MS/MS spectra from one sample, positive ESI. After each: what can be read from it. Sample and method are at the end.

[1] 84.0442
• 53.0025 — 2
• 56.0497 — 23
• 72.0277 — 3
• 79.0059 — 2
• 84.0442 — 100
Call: Likely formula C4H5NO ([M+H]+, ion C4H6NO+). Retention time: 12.9 min.
Annotated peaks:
- 53.0025 C3HO+ loss of CH5N
- 56.0497 C3H6N+ loss of CO
- 84.0442 C4H6NO+ (precursor)

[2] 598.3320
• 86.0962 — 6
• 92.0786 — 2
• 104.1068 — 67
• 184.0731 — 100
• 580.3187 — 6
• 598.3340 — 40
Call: Fragments with one fitting formula: 104.1068 C5H14NO+, 86.0962 C5H12N+. Often a marker: 104.1068 (choline); isomers are possible. Retention time: 13.0 min.

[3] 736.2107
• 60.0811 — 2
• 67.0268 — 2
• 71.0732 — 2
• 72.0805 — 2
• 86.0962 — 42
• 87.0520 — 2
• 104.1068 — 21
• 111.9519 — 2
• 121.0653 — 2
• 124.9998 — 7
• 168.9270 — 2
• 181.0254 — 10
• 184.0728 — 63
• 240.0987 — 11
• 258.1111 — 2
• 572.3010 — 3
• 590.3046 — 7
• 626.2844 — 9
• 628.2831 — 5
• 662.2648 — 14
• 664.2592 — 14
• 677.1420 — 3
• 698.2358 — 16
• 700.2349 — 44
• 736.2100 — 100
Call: Neutral losses: HCl to 700.2349. Fragments with one fitting formula: 104.1068 C5H14NO+, 86.0962 C5H12N+. Often a marker: 104.1068 (choline); isomers are possible. Retention time: 13.1 min.

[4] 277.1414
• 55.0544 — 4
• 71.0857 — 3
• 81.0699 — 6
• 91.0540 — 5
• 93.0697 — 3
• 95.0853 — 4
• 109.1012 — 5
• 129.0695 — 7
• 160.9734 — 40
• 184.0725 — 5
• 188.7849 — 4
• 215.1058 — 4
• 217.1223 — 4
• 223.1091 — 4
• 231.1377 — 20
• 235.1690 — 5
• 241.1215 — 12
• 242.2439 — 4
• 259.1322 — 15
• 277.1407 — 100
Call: Neutral losses: H2O to 259.1322, 2 H2O to 241.1215. Fragments with one fitting formula: 129.0695 C10H9+, 109.1012 C8H13+, 95.0853 C7H11+, 93.0697 C7H9+, 91.0540 C7H7+, 81.0699 C6H9+, 71.0857 C5H11+, 55.0544 C4H7+. Retention time: 13.1 min.

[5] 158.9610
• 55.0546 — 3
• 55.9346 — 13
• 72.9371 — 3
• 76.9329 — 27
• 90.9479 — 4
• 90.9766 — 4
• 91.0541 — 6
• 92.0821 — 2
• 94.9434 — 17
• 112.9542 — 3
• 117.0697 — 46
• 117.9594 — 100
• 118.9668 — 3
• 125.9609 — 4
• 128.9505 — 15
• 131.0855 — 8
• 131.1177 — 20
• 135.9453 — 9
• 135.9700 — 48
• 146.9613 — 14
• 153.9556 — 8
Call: Reads as inorganic or metal-containing ion. Retention time: 13.1 min.

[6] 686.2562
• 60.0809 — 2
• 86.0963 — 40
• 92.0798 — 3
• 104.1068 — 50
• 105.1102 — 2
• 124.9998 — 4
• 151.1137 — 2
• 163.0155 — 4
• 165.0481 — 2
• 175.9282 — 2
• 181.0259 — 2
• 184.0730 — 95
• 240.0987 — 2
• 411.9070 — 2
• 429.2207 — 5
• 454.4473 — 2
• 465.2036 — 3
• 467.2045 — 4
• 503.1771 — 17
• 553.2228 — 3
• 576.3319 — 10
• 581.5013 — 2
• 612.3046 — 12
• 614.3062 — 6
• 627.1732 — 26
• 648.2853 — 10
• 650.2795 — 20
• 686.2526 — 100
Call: Neutral losses: HCl to 650.2795. Fragments with one fitting formula: 104.1068 C5H14NO+, 86.0963 C5H12N+. Often a marker: 104.1068 (choline); isomers are possible. Retention time: 13.3 min.

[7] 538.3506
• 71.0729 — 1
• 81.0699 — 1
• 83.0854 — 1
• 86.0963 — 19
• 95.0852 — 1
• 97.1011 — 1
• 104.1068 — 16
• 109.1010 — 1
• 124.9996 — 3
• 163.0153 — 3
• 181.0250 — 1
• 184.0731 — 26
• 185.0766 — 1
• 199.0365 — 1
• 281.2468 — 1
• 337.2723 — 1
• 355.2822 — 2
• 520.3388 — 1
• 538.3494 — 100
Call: Likely the lipid LPC 18:1;O (C26H52NO8P, [M+H]+). Retention time: 13.3 min.
Annotated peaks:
- 86.0963 C5H12N+
- 104.1068 C5H14NO+
- 124.9996 C2H6O4P+
- 163.0153 C5H8O4P+
- 184.0731 C5H15NO4P+
- 337.2723 C21H37O3+
- 538.3494 C26H53NO8P+ (precursor)

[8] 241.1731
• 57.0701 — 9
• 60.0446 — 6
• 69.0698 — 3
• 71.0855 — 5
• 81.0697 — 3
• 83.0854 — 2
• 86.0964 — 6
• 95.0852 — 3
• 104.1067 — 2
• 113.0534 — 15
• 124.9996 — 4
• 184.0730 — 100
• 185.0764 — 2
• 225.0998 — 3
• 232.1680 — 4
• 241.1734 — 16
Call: Fragments with one fitting formula: 86.0964 C5H12N+, 71.0855 C5H11+, 57.0701 C4H9+. Retention time: 13.3 min.

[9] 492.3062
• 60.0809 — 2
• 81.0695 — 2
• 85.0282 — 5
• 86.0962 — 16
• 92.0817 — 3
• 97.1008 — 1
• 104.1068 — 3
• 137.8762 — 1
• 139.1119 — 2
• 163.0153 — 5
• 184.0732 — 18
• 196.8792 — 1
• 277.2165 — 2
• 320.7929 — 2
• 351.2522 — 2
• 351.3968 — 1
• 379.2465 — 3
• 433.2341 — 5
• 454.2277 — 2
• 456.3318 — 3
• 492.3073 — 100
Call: Likely the lipid LPC 16:2 (C24H46NO7P, [M+H]+). Retention time: 13.4 min.
Annotated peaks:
- 60.0809 C3H10N+
- 81.0695 C6H9+
- 85.0282 C4H5O2+
- 86.0962 C5H12N+
- 97.1008 C7H13+
- 104.1068 C5H14NO+
- 139.1119 C9H15O+
- 163.0153 C5H8O4P+
- 184.0732 C5H15NO4P+
- 277.2165 C18H29O2+
- 351.2522 C21H35O4+
- 433.2341 C21H38O7P+ loss of C3H9N
- 492.3073 C24H47NO7P+ (precursor)

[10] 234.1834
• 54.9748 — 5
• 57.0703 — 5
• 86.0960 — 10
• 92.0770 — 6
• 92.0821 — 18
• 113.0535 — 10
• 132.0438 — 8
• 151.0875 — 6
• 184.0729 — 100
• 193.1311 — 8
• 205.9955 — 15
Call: Fragments with one fitting formula: 86.0960 C5H12N+, 57.0703 C4H9+. Retention time: 13.5 min.

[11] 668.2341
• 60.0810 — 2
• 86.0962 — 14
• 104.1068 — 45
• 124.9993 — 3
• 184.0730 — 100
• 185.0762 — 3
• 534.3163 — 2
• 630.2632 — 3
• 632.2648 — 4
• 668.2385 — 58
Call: Fragments with one fitting formula: 104.1068 C5H14NO+, 86.0962 C5H12N+. Often a marker: 104.1068 (choline); isomers are possible. Retention time: 13.5 min.

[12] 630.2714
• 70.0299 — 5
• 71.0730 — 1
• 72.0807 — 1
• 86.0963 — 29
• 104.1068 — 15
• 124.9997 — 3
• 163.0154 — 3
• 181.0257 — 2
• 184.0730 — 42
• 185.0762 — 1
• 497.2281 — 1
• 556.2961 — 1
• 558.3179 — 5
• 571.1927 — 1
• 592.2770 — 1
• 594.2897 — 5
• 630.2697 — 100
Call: Fragments with one fitting formula: 104.1068 C5H14NO+, 86.0963 C5H12N+. Often a marker: 104.1068 (choline); isomers are possible. Retention time: 13.5 min.

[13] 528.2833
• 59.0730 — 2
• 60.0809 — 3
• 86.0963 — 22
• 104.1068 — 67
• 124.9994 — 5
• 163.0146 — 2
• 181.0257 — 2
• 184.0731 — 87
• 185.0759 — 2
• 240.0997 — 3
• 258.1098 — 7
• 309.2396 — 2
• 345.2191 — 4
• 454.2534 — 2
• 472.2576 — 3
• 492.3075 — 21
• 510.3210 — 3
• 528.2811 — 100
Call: Neutral losses: HCl to 492.3075. Fragments with one fitting formula: 104.1068 C5H14NO+, 86.0963 C5H12N+. Often a marker: 104.1068 (choline); isomers are possible. Retention time: 13.5 min.

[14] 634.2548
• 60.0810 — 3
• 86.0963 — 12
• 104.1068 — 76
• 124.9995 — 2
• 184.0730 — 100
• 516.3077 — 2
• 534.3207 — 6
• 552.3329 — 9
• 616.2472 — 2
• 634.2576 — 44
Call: Fragments with one fitting formula: 104.1068 C5H14NO+, 86.0963 C5H12N+. Often a marker: 104.1068 (choline); isomers are possible. Retention time: 13.6 min.

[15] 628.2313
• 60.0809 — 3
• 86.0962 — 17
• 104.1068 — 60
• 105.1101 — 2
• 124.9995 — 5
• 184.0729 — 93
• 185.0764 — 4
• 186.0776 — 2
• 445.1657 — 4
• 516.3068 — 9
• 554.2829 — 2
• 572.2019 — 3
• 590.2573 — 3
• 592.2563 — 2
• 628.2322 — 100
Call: Fragments with one fitting formula: 104.1068 C5H14NO+, 86.0962 C5H12N+. Often a marker: 104.1068 (choline); isomers are possible. Retention time: 13.6 min.

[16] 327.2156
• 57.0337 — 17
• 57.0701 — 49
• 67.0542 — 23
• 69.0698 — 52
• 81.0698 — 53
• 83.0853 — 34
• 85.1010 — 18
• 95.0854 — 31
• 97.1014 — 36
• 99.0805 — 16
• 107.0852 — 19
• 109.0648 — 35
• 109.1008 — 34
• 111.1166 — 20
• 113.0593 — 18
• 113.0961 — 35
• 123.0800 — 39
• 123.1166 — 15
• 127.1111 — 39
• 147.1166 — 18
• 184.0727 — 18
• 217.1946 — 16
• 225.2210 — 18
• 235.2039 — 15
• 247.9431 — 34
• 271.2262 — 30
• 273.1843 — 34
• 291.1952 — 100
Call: Ion formula probably C18H31O5+. Retention time: 13.7 min.
Annotated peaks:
- 57.0337 C3H5O+
- 57.0701 C4H9+
- 67.0542 C5H7+
- 69.0698 C5H9+
- 81.0698 C6H9+
- 83.0853 C6H11+
- 85.1010 C6H13+
- 95.0854 C7H11+
- 97.1014 C7H13+
- 99.0805 C6H11O+
- 107.0852 C8H11+
- 109.0648 C7H9O+
- 109.1008 C8H13+
- 111.1166 C8H15+
- 113.0593 C6H9O2+
- 113.0961 C7H13O+
- 123.0800 C8H11O+
- 123.1166 C9H15+
- 127.1111 C8H15O+
- 147.1166 C11H15+
- 184.0727 C9H12O4+•
- 217.1946 C16H25+
- 225.2210 C15H29O+
- 271.2262 C16H31O3+ loss of C2O2
- 273.1843 C18H25O2+ loss of 3 H2O
- 291.1952 C18H27O3+ loss of 2 H2O

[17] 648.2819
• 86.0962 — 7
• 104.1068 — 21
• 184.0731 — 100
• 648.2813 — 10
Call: Fragments with one fitting formula: 104.1068 C5H14NO+, 86.0962 C5H12N+. Often a marker: 104.1068 (choline); isomers are possible. Retention time: 13.7 min.

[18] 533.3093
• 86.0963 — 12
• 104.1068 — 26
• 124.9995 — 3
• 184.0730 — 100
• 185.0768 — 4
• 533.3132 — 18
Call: Fragments with one fitting formula: 104.1068 C5H14NO+, 86.0963 C5H12N+. Often a marker: 104.1068 (choline); isomers are possible. Retention time: 13.8 min.

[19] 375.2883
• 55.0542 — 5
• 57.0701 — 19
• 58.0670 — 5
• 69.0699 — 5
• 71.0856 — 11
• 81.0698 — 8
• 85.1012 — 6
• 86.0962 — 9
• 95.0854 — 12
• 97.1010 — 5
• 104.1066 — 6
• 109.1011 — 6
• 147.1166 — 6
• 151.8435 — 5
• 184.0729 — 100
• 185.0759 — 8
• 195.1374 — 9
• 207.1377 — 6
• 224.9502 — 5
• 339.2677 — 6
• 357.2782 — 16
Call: Neutral losses: H2O to 357.2782. Fragments with one fitting formula: 147.1166 C11H15+, 109.1011 C8H13+, 104.1066 C5H14NO+, 97.1010 C7H13+, 95.0854 C7H11+, 86.0962 C5H12N+, 85.1012 C6H13+, 81.0698 C6H9+, 71.0856 C5H11+, 69.0699 C5H9+, 57.0701 C4H9+, 55.0542 C4H7+. Retention time: 13.8 min.

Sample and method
Species: Homo sapiens
Preparation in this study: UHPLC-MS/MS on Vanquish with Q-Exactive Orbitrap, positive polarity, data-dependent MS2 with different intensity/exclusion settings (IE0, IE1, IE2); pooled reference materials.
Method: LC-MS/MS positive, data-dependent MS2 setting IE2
Material: plasma
Project: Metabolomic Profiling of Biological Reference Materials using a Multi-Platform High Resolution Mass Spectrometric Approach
